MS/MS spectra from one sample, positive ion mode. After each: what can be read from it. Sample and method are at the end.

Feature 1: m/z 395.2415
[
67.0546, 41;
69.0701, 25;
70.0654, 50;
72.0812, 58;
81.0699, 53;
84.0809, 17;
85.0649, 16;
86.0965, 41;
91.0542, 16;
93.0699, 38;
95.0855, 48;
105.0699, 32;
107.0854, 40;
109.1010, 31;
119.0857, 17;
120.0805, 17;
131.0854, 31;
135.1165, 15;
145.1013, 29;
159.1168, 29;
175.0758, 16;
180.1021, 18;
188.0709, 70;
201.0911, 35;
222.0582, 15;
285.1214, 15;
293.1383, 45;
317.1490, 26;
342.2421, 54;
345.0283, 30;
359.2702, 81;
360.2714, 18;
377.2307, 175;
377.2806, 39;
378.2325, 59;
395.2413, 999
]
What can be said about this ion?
Precursor loses H2O to 377.2307. Small ions: 159.1168 C12H15+, 145.1013 C11H13+, 135.1165 C10H15+, 131.0854 C10H11+, 120.0805 C8H10N+, 119.0857 C9H11+, 109.1010 C8H13+, 107.0854 C8H11+, 105.0699 C8H9+, 95.0855 C7H11+, 93.0699 C7H9+, 91.0542 C7H7+, 86.0965 C5H12N+, 84.0809 C5H10N+, 81.0699 C6H9+, 72.0812 C4H10N+, 70.0654 C4H8N+, 69.0701 C5H9+, 67.0546 C5H7+. Often a marker: 86.0965 (leucine or isoleucine immonium), 70.0654 (proline immonium); isomers are possible. Formula: undetermined. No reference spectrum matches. Eluted at 3.5 min.

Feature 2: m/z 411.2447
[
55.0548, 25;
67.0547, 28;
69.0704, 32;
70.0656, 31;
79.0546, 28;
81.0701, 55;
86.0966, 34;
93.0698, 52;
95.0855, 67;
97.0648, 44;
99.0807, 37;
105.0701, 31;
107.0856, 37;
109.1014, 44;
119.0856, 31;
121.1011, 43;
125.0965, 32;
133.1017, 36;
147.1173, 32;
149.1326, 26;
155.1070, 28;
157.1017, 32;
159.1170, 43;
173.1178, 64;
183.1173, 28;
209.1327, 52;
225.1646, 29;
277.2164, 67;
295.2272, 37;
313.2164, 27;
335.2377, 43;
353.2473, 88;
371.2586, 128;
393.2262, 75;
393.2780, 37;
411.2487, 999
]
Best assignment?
Small ions: 173.1178 C9H17O3+, 159.1170 C12H15+, 157.1017 C12H13+, 155.1070 C9H15O2+, 149.1326 C11H17+, 147.1173 C11H15+, 133.1017 C10H13+, 125.0965 C8H13O+, 121.1011 C9H13+, 119.0856 C9H11+, 109.1014 C8H13+, 107.0856 C8H11+, 105.0701 C8H9+, 99.0807 C6H11O+, 95.0855 C7H11+, 93.0698 C7H9+, 86.0966 C5H12N+, 81.0701 C6H9+, 79.0546 C6H7+, 70.0656 C4H8N+, 69.0704 C5H9+, 67.0547 C5H7+, 55.0548 C4H7+. Often a marker: 86.0966 (leucine or isoleucine immonium), 70.0656 (proline immonium); isomers are possible. Formula: undetermined. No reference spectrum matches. Eluted at 3.5 min.

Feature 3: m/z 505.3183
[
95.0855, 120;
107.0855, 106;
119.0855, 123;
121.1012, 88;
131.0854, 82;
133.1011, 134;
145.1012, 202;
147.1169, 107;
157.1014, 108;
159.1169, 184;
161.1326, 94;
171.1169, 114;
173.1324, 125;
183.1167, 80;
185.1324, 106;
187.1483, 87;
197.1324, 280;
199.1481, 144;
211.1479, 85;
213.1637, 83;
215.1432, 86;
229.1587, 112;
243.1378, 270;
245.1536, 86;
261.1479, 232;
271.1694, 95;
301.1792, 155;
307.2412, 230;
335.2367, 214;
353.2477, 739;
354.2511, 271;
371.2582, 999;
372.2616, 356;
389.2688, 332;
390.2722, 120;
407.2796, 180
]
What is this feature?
Tentative composition C29H45O7+. A better scan would help confirm this. Eluted at 3.5 min.
Peaks:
- 95.0855 C7H11+
- 107.0855 C8H11+
- 119.0855 C9H11+
- 121.1012 C9H13+
- 131.0854 C10H11+
- 133.1011 C10H13+
- 145.1012 C11H13+
- 147.1169 C11H15+
- 157.1014 C12H13+
- 159.1169 C12H15+
- 161.1326 C12H17+
- 171.1169 C13H15+
- 173.1324 C13H17+
- 183.1167 C14H15+
- 185.1324 C14H17+
- 187.1483 C14H19+
- 197.1324 C15H17+
- 199.1481 C15H19+
- 211.1479 C16H19+
- 213.1637 C16H21+
- 215.1432 C15H19O+
- 229.1587 C16H21O+
- 243.1378 C16H19O2+
- 245.1536 C16H21O2+
- 261.1479 C16H21O3+
- 271.1694 C18H23O2+
- 301.1792 C19H25O3+
- 307.2412 C23H31+
- 353.2477 C24H33O2+
- 371.2582 C24H35O3+
- 389.2688 C24H37O4+
- 407.2796 C24H39O5+

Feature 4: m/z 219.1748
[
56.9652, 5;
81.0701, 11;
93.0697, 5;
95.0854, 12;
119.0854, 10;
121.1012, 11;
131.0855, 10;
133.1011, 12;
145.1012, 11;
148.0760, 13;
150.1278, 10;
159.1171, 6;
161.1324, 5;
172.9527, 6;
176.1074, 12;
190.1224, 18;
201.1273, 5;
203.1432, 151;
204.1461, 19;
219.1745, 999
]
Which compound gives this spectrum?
Ion C15H23O+, likely [M+H]+ of C15H22O; structure open. Eluted at 3.5 min.
Peaks:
- 81.0701 C6H9+
- 95.0854 C7H11+
- 119.0854 C9H11+
- 121.1012 C9H13+
- 131.0855 C10H11+
- 133.1011 C10H13+
- 145.1012 C11H13+
- 203.1432 C14H19O+
- 219.1745 C15H23O+ (precursor)
Candidates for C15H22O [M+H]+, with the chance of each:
- 26% 3,5-Di-tert-butylbenzaldehyde, CC(C)(C)c1cc(C=O)cc(C(C)(C)C)c1
- 74% none of these

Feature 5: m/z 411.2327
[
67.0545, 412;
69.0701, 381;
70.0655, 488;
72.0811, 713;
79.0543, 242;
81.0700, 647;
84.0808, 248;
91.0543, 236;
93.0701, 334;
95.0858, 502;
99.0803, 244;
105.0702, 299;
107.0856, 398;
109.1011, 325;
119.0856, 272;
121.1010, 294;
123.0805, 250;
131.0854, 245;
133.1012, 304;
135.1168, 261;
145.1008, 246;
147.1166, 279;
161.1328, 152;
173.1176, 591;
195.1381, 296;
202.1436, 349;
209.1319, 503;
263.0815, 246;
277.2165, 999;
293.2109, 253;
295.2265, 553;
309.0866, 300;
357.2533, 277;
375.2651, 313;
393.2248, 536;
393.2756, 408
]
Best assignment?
Small ions: 173.1176 C9H17O3+, 161.1328 C12H17+, 147.1166 C11H15+, 145.1008 C11H13+, 135.1168 C10H15+, 133.1012 C10H13+, 131.0854 C10H11+, 121.1010 C9H13+, 119.0856 C9H11+, 109.1011 C8H13+, 107.0856 C8H11+, 105.0702 C8H9+, 95.0858 C7H11+, 93.0701 C7H9+, 91.0543 C7H7+, 84.0808 C5H10N+, 81.0700 C6H9+, 79.0543 C6H7+, 72.0811 C4H10N+, 70.0655 C4H8N+, 69.0701 C5H9+, 67.0545 C5H7+. Often a marker: 91.0543 (benzyl or tropylium), 84.0808 (lysine or pipecolate immonium), 70.0655 (proline immonium); isomers are possible. Formula: undetermined. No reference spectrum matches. Eluted at 3.5 min.

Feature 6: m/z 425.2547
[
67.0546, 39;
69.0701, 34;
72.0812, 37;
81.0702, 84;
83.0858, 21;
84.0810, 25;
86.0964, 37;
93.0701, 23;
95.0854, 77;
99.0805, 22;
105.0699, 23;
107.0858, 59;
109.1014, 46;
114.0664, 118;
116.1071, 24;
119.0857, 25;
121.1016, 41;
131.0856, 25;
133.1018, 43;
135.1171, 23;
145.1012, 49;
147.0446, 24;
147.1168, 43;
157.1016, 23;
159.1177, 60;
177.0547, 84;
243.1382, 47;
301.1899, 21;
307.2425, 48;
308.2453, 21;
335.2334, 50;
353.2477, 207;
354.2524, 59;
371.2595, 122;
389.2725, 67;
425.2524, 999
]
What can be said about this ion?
Small ions: 159.1177 C12H15+, 157.1016 C12H13+, 147.1168 C11H15+, 145.1012 C11H13+, 135.1171 C10H15+, 133.1018 C10H13+, 131.0856 C10H11+, 121.1016 C9H13+, 119.0857 C9H11+, 109.1014 C8H13+, 107.0858 C8H11+, 105.0699 C8H9+, 95.0854 C7H11+, 93.0701 C7H9+, 86.0964 C5H12N+, 84.0810 C5H10N+, 83.0858 C6H11+, 81.0702 C6H9+, 72.0812 C4H10N+, 69.0701 C5H9+, 67.0546 C5H7+. Often a marker: 86.0964 (leucine or isoleucine immonium); isomers are possible. Formula: undetermined. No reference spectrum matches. Eluted at 3.5 min.

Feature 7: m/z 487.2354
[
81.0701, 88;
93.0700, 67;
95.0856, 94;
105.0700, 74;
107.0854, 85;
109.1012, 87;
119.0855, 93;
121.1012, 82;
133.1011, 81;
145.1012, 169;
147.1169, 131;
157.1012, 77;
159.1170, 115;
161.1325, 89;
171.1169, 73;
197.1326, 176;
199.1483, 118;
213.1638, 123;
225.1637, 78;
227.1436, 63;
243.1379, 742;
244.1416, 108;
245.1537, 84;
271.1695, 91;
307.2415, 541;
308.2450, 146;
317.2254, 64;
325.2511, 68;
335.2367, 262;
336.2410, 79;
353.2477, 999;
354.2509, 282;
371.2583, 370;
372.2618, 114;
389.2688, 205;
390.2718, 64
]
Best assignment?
Ion C24H39O8S+, likely [M+H]+ of C24H38O8S; structure open. Likely class: Steroids and steroid derivatives. Eluted at 3.5 min.
Peaks:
- 81.0701 C6H9+
- 93.0700 C7H9+
- 95.0856 C7H11+
- 105.0700 C8H9+
- 107.0854 C8H11+
- 109.1012 C8H13+
- 119.0855 C9H11+
- 121.1012 C9H13+
- 133.1011 C10H13+
- 145.1012 C11H13+
- 147.1169 C11H15+
- 157.1012 C12H13+
- 159.1170 C12H15+
- 161.1325 C12H17+
- 171.1169 C13H15+
- 197.1326 C15H17+
- 199.1483 C15H19+
- 213.1638 C16H21+
- 225.1637 C17H21+
- 227.1436 C16H19O+
- 243.1379 C16H19O2+
- 245.1537 C16H21O2+
- 271.1695 C18H23O2+
- 307.2415 C23H31+
- 325.2511 C23H33O+
- 389.2688 C24H37O4+

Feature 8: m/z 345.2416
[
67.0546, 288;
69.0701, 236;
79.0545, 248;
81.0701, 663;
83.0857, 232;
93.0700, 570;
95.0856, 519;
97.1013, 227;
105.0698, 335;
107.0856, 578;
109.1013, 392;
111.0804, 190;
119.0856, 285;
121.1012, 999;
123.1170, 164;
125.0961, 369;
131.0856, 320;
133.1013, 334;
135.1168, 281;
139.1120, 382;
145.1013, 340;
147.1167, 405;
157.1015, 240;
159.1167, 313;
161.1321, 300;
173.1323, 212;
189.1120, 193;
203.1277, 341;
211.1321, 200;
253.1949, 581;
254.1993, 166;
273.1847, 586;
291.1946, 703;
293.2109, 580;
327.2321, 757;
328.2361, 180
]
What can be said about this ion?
Tentative composition C22H33O3+. A better scan would help confirm this. Eluted at 3.5 min.
Peaks:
- 67.0546 C5H7+
- 69.0701 C5H9+
- 79.0545 C6H7+
- 81.0701 C6H9+
- 83.0857 C6H11+
- 93.0700 C7H9+
- 95.0856 C7H11+
- 97.1013 C7H13+
- 105.0698 C8H9+
- 107.0856 C8H11+
- 109.1013 C8H13+
- 111.0804 C7H11O+
- 119.0856 C9H11+
- 121.1012 C9H13+
- 123.1170 C9H15+
- 125.0961 C8H13O+
- 131.0856 C10H11+
- 133.1013 C10H13+
- 135.1168 C10H15+
- 139.1120 C9H15O+
- 145.1013 C11H13+
- 147.1167 C11H15+
- 157.1015 C12H13+
- 159.1167 C12H15+
- 161.1321 C12H17+
- 173.1323 C13H17+
- 211.1321 C12H19O3+
- 253.1949 C19H25+
- 273.1847 C18H25O2+
- 291.1946 C18H27O3+
- 293.2109 C18H29O3+
- 327.2321 C22H31O2+

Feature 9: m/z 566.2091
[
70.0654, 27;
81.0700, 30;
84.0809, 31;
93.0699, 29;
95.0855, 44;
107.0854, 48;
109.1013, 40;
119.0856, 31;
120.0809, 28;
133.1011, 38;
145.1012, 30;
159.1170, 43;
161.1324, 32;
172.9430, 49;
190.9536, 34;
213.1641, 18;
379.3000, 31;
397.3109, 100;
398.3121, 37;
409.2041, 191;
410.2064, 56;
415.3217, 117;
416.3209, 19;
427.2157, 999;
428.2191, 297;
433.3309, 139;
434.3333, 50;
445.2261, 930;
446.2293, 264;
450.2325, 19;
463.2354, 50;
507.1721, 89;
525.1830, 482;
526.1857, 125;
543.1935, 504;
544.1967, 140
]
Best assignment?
Tentative composition C31H33O10+. The selected precursor is its M+1 isotope peak. Eluted at 3.5 min.

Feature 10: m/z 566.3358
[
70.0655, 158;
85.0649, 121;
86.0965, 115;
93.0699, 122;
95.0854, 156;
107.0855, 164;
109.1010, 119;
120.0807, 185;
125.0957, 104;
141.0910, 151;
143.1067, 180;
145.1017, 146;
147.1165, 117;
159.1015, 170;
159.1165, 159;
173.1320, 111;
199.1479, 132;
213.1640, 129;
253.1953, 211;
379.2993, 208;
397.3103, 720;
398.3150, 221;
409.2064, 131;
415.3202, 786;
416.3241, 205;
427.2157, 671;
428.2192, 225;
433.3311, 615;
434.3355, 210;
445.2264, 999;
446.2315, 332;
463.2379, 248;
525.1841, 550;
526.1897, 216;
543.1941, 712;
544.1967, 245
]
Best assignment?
Ion formula C27H52NO9S+; adduct and structure open. A better scan would help confirm this. Eluted at 3.5 min.

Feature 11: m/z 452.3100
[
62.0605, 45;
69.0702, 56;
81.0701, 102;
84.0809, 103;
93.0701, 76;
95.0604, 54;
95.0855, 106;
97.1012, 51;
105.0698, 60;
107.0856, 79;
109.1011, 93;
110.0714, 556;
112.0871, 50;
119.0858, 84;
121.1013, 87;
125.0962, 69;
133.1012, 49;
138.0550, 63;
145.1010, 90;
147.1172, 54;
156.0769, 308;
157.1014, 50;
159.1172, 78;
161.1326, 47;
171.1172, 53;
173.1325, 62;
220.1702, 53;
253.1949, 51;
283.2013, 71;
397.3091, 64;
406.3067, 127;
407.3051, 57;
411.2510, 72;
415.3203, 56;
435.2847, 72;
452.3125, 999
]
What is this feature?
Ion C24H42N3O5+, likely [M+H]+ of C24H41N3O5; structure open. A better scan would help confirm this. Eluted at 3.5 min.
Peaks:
- 62.0605 C2H8NO+
- 69.0702 C5H9+
- 81.0701 C6H9+
- 84.0809 C5H10N+
- 93.0701 C7H9+
- 95.0604 C5H7N2+
- 95.0855 C7H11+
- 97.1012 C7H13+
- 105.0698 C8H9+
- 107.0856 C8H11+
- 109.1011 C8H13+
- 110.0714 C5H8N3+
- 112.0871 C5H10N3+
- 119.0858 C9H11+
- 121.1013 C9H13+
- 125.0962 C8H13O+
- 133.1012 C10H13+
- 138.0550 C7H8NO2+
- 145.1010 C11H13+
- 147.1172 C11H15+
- 156.0769 C6H10N3O2+
- 157.1014 C12H13+
- 159.1172 C12H15+
- 161.1326 C12H17+
- 171.1172 C13H15+
- 173.1325 C13H17+
- 220.1702 C14H22NO+
- 283.2013 C15H27N2O3+
- 406.3067 C23H40N3O3+
- 435.2847 C24H39N2O5+
- 452.3125 C24H42N3O5+ (precursor)
Candidates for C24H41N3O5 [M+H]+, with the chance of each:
- 11% O=C(O)CCCCCCCCCCCCCCCCC(=O)NC(Cc1cnc[nH]1)C(=O)O (in silico)
- 6% O=C(CCCCCCCC1OC1CCCCCCCCO)NC(Cc1cnc[nH]1)C(=O)O (in silico)
- 83% none of these

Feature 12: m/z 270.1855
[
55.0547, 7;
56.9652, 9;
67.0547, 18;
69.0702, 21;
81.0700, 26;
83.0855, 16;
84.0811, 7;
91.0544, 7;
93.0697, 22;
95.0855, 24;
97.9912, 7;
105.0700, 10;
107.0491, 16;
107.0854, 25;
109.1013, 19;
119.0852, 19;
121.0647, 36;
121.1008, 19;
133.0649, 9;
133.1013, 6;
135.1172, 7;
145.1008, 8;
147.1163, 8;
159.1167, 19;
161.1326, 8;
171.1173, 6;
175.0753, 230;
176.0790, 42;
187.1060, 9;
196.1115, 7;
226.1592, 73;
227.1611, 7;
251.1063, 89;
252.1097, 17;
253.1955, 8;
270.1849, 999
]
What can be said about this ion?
Tentative composition C18H24NO+. This ion alone may not settle the call. Eluted at 3.5 min.

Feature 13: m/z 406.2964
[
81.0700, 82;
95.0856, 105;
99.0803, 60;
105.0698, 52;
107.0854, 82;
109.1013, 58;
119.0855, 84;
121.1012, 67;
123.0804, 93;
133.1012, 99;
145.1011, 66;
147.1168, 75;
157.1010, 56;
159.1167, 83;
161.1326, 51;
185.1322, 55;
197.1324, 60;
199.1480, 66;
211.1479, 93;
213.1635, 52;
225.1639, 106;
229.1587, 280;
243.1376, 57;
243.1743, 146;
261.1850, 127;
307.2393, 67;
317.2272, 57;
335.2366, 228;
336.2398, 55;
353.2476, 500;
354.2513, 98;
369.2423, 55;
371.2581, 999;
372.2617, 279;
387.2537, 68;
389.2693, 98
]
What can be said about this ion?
Ion C24H40NO4+, likely [M+NH4]+ of C24H36O4; structure open. Likely class: Steroids and steroid derivatives. A better scan would help confirm this. Eluted at 3.5 min.
Peaks:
- 81.0700 C6H9+
- 95.0856 C7H11+
- 99.0803 C6H11O+
- 105.0698 C8H9+
- 107.0854 C8H11+
- 109.1013 C8H13+
- 119.0855 C9H11+
- 121.1012 C9H13+
- 123.0804 C8H11O+
- 133.1012 C10H13+
- 145.1011 C11H13+
- 147.1168 C11H15+
- 157.1010 C12H13+
- 159.1167 C12H15+
- 161.1326 C12H17+
- 185.1322 C14H17+
- 197.1324 C15H17+
- 199.1480 C15H19+
- 211.1479 C16H19+
- 213.1635 C16H21+
- 229.1587 C16H21O+
- 243.1743 C17H23O+
- 261.1850 C17H25O2+
- 317.2272 C24H29+
- 335.2366 C24H31O+
- 353.2476 C24H33O2+
- 371.2581 C24H35O3+
- 389.2693 C24H37O4+
Candidates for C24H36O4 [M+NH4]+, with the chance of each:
- 36% 3,12-Diketocholanic acid, CC(CCC(=O)O)C1CCC2C3CCC4CC(=O)CCC4(C)C3CC(=O)C12C
- 4% 3,6-Diketocholanic acid, CC(CCC(=O)O)C1CCC2C3CC(=O)C4CC(=O)CCC4(C)C3CCC12C
- 60% none of these

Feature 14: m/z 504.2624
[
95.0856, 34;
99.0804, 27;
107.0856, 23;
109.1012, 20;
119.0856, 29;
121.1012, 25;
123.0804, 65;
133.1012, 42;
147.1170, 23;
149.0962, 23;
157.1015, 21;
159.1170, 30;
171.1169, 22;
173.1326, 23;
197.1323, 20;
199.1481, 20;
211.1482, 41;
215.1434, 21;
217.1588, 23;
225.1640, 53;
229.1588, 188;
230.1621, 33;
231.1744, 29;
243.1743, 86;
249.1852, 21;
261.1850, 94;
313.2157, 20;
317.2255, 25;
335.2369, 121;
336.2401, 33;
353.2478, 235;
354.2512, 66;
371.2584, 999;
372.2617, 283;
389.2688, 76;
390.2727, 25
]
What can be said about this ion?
Ion formula C24H42NO8S+; adduct and structure open. Eluted at 3.5 min.

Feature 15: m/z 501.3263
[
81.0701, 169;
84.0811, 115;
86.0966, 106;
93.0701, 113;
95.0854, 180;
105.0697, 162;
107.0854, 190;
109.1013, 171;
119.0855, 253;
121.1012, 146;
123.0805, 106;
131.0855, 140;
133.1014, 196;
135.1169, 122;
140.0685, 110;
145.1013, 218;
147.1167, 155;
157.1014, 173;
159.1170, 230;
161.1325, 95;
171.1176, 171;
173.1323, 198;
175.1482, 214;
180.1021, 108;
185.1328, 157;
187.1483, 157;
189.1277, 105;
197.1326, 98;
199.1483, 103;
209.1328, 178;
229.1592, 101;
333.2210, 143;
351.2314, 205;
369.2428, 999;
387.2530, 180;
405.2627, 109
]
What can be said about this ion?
Small ions: 173.1323 C13H17+, 171.1176 C13H15+, 161.1325 C12H17+, 159.1170 C12H15+, 157.1014 C12H13+, 147.1167 C11H15+, 145.1013 C11H13+, 135.1169 C10H15+, 133.1014 C10H13+, 131.0855 C10H11+, 121.1012 C9H13+, 119.0855 C9H11+, 109.1013 C8H13+, 107.0854 C8H11+, 105.0697 C8H9+, 95.0854 C7H11+, 93.0701 C7H9+, 86.0966 C5H12N+, 84.0811 C5H10N+, 81.0701 C6H9+. Formula: undetermined. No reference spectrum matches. Eluted at 3.5 min.

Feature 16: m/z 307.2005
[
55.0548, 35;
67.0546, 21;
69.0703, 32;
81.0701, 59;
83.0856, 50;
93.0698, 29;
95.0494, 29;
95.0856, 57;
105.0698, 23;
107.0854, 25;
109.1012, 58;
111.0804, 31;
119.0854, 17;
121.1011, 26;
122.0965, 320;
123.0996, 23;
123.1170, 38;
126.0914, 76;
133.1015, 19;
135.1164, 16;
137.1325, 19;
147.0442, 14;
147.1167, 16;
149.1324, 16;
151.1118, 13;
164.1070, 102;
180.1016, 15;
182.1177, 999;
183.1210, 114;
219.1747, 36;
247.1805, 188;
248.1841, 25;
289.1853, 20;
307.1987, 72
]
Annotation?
Tentative composition C17H27N2O3+. Eluted at 3.5 min.
Peaks:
- 81.0701 C6H9+
- 83.0856 C6H11+
- 95.0856 C7H11+
- 109.1012 C8H13+
- 122.0965 C8H12N+
- 126.0914 C7H12NO+
- 164.1070 C10H14NO+
- 182.1177 C10H16NO2+
- 247.1805 C15H23N2O+
- 307.1987 C17H27N2O3+ (precursor)

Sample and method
Organism or sample type: Mus musculus
MS platform: Q Exactive
Preparation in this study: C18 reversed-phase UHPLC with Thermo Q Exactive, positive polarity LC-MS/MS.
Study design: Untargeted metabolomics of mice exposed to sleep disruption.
Strain: C57BL/6N
Treatment: sleep disruption (group not specified)
Method: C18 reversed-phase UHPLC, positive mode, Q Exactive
Study: ONR MouseStudy
